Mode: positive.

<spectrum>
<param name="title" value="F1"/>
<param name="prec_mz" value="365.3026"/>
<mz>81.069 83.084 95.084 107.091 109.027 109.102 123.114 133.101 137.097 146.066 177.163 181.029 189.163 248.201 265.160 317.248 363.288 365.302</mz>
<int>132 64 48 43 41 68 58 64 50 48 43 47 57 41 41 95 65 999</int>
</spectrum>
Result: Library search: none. Formula: undetermined. tR 454 s.

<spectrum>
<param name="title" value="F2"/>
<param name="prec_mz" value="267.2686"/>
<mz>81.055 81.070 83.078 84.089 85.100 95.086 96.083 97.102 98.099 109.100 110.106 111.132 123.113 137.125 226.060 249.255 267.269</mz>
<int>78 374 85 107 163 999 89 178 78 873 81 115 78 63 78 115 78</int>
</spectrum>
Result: Best ion formula, uncertain: C18H35O+. This ion alone may not settle the call. tR 455 s.

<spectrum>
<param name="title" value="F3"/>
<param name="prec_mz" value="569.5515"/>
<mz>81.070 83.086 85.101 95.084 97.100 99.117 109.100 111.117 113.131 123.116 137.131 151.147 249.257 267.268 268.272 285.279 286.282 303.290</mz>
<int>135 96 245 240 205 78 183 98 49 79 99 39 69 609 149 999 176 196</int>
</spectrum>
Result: Main product ions: 267.268 C18H35O+, 97.100 C7H13+, 95.084 C7H11+, 85.101 C6H13+. Ion formula C36H73O4+; adduct and structure open. (p = 1.00). tR 455 s.

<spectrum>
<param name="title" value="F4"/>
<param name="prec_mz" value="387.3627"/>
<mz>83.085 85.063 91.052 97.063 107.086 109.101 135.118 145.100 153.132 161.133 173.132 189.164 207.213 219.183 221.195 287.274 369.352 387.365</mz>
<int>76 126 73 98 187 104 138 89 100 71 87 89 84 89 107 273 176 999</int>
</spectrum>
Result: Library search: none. Formula: undetermined. Fragments with one fitting formula: 145.100 C11H13+, 109.101 C8H13+, 107.086 C8H11+. tR 463 s.

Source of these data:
Organism or sample type: Homo sapiens
MS platform: maXis
Material: feces
Clinical group: liver cirrhosis
Extract: methanol-water (1:1)
Method: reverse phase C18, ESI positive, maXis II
Project: twin study
